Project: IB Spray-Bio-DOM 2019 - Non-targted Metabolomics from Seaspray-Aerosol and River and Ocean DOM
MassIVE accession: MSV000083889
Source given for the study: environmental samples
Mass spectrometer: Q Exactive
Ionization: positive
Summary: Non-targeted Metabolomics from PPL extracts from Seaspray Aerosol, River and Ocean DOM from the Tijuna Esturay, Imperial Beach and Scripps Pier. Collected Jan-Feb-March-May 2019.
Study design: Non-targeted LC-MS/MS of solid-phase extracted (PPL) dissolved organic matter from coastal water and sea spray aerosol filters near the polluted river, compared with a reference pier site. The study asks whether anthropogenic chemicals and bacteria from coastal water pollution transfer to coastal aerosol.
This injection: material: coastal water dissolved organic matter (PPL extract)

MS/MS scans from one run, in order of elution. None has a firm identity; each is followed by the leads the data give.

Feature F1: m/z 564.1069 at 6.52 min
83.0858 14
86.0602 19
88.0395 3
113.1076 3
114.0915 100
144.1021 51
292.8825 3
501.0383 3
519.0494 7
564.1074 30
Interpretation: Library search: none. No confident formula. Small ions: 144.1021 C7H14NO2+, 114.0915 C6H12NO+, 86.0602 C4H8NO+, 83.0858 C6H11+.

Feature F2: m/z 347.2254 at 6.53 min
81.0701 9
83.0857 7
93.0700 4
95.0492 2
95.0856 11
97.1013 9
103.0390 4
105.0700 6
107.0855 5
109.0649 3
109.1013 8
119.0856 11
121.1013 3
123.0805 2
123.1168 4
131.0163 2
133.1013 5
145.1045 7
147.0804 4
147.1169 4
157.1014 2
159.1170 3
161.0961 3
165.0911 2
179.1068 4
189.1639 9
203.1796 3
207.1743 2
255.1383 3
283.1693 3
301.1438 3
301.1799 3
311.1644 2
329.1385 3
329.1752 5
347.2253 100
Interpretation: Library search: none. Formula candidates: C18H35O4S+, score 0.24. Small ions: 159.1170 C12H15+, 157.1014 C12H13+, 147.1169 C11H15+, 133.1013 C10H13+, 123.1168 C9H15+, 123.0805 C8H11O+, 121.1013 C9H13+, 119.0856 C9H11+, 109.1013 C8H13+, 109.0649 C7H9O+, 107.0855 C8H11+, 105.0700 C8H9+, 103.0390 C4H7O3+, 97.1013 C7H13+, 95.0856 C7H11+, 95.0492 C6H7O+, 93.0700 C7H9+, 83.0857 C6H11+, 81.0701 C6H9+.

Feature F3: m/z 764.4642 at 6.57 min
83.0857 8 C6H11+
87.0442 5 C4H7O2+
89.0598 32 C4H9O2+
99.0441 3
111.0806 4 C7H11O+
133.0860 19 C6H13O3+
139.0754 2
157.0861 2
175.0967 3
177.1123 5 C8H17O4+
183.1018 7 C10H15O3+
201.1123 100 C10H17O4+
227.1280 4
245.1386 21 C12H21O5+
289.1648 15 C14H25O6+
333.1914 5 C16H29O7+
377.2179 2
Interpretation: Ion C34H70NO17+, likely [M+NH4]+ of C34H66O17; structure open.
Candidates for C34H66O17 [M+NH4]+, with the chance of each: O=C(O)CCCCCCC(=O)OCCOCCOCCOCCOCCOCCOCCOCCOCCOCCOCCOCCOCCO (in silico), p=15%; not listed, p=85%

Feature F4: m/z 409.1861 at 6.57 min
93.0700 43 C7H9+
95.0492 42 C6H7O+
95.0855 45 C7H11+
107.0856 53 C8H11+
109.0649 60 C7H9O+
119.0855 54 C9H11+
123.0807 43 C8H11O+
133.1013 51 C10H13+
135.0807 50 C9H11O+
145.1015 47 C11H13+
149.0961 47 C10H13O+
157.1014 52 C12H13+
159.1169 43 C12H15+
161.0963 43 C11H13O+
171.1163 56 C13H15+
173.0961 50 C12H13O+
187.1120 46 C13H15O+
199.1119 43 C14H15O+
215.1070 45 C14H15O2+ loss of C7H14O6
215.1280 42 C11H19O4+ loss of C10H10O4
229.1226 43 C15H17O2+ loss of C6H12O6
243.1382 42 C16H19O2+ loss of C5H10O6
271.1336 42 C17H19O3+ loss of C4H10O5
285.1495 60 C18H21O3+ loss of C3H8O5
299.1285 42 C18H19O4+ loss of C3H10O4
299.1649 50 C19H23O3+ loss of C2H6O5
311.2417 42
313.1443 55 C19H21O4+ loss of C2H8O4
327.1601 62 C20H23O4+ loss of CH6O4
331.1551 71 C19H23O5+ loss of C2H6O3
345.1705 86 C20H25O5+ loss of CH2O2 + H2O
363.1828 42
373.1653 65 C21H25O6+ loss of 2 H2O
391.1772 95
391.2187 49
409.1876 100 C21H29O8+ precursor
Interpretation: Ion C21H29O8+, likely [M+H]+ of C21H28O8; structure open.

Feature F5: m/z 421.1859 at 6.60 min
81.0701 19 C6H9+
93.0699 20 C7H9+
95.0492 31 C6H7O+
95.0856 20 C7H11+
105.0701 22 C8H9+
107.0857 23 C8H11+
109.0649 27 C7H9O+
119.0858 25 C9H11+
121.0649 23 C8H9O+
121.1011 25 C9H13+
123.0806 25 C8H11O+
133.1014 24 C10H13+
135.0806 23 C9H11O+
145.1013 24 C11H13+
147.0804 22 C10H11O+
157.1013 21 C12H13+
159.0804 21 C11H11O+
161.0962 21 C11H13O+
173.0961 22 C12H13O+
175.0756 22 C11H11O2+
183.1170 20 C14H15+
187.1120 20 C13H15O+
255.1382 22 C17H19O2+ loss of C5H10O6
269.1538 21 C18H21O2+ loss of C4H8O6
297.1489 27 C19H21O3+ loss of C3H8O5
311.1643 25 C20H23O3+ loss of C2H6O5
315.1597 21 C19H23O4+ loss of C3H6O4
325.1432 21 C20H21O4+ loss of C2H8O4
339.1594 21 C21H23O4+ loss of CH6O4
343.1545 27 C20H23O5+ loss of C2H6O3
357.1700 33 C21H25O5+ loss of CH2O2 + H2O
357.2070 20
375.1804 20 C21H27O6+ loss of CH2O2
385.1601 27
403.1730 46
421.1852 100 C22H29O8+ precursor
Interpretation: Ion C22H29O8+, likely [M+H]+ of C22H28O8; structure open.
Candidates for C22H28O8 [M+H]+, with the chance of each: CC1CC12C(=O)C1=C(C(=O)C2O)C2(C)CCCC(C)(CC(=O)O)C2C(O)C1OC=O, p=10%; not listed, p=90%

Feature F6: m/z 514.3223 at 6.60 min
89.0598 9 C4H9O2+
97.1012 5 C7H13+
125.0961 6 C8H13O+
133.0860 5 C6H13O3+
197.1173 3
215.1280 100 C11H19O4+
259.1541 13 C13H23O5+
303.1803 10
347.2065 4
479.2852 7 C23H43O10+ loss of H2O + NH3
Interpretation: Ion C23H48NO11+, likely [M+NH4]+ of C23H44O11; structure open.
Candidates for C23H44O11 [M+NH4]+, with the chance of each: O=C(O)CCCCCCCC(=O)OCCOCCOCCOCCOCCOCCOCCO (in silico), p=15%; O=C(CCCCCCCC(=O)OCCOCCOCCOCCO)OCCOCCOCCO (in silico), p=7%; not listed, p=78%

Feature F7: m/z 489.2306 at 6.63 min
81.0700 1
83.0494 1
93.0699 1
95.0492 1 C6H7O+
95.0854 1
97.0648 1
105.0700 1
107.0855 1
109.0650 1
119.0855 1
121.0647 1
121.1012 1
123.0805 1
131.0853 1
133.1012 1
135.0807 1
137.0598 1
143.0860 1
145.1014 1
147.0801 1
149.0963 1
151.0754 1
157.1009 1
159.0807 1
159.1165 1
161.0960 1
171.1172 1
173.0961 1
185.0962 1
261.1307 2 C10H22NaO6+
275.1101 2 C10H20NaO7+
301.1265 1
319.1365 23 C12H24NaO8+ loss of C9H14O3
431.2256 10 C19H36NaO9+ loss of C2H2O2
471.2195 3 C21H36NaO10+ loss of H2O
489.2310 100 C21H38NaO11+ precursor
Interpretation: Ion C21H38NaO11+, likely [M+Na]+ of C21H38O11; structure open. Another ion of the same compound would help confirm this.

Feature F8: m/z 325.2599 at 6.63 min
81.0701 4 C6H9+
83.0493 32 C5H7O+
96.0808 6 C6H10N+
109.0649 6 C7H9O+
127.0754 8 C7H11O2+ loss of C10H22N4
145.1012 5 C11H13+ loss of C6H20N4O2
149.0962 4 C10H13O+ loss of C7H20N4O
152.1434 31 C10H18N+ loss of C7H15N3O2
159.1167 5 C12H15+ loss of C5H18N4O2
170.1540 13 C10H20NO+ loss of C7H13N3O
177.0909 4 C11H13O2+ loss of C6H20N4
187.1119 4
201.1272 5
205.1223 5
212.1757 21 C11H22N3O+ loss of C6H11NO
215.1071 4
219.1015 4
219.1377 4
226.1916 29 C12H24N3O+ loss of C5H9NO
229.1223 5
233.1173 7
233.1532 4
234.1854 5 C15H24NO+ loss of C2H9N3O
243.1384 4
247.1333 6
251.2119 24 C15H27N2O+ loss of C2H6N2O
252.1958 11 C15H26NO2+ loss of C2H7N3
261.1487 7
275.1279 5
277.1914 4
279.1593 4
289.1436 6
294.2177 5 C16H28N3O2+ loss of CH5N
307.1541 9
308.2332 5 C17H30N3O2+ loss of NH3
325.2600 100 C17H33N4O2+ precursor
Interpretation: Tentative composition C17H33N4O2+.
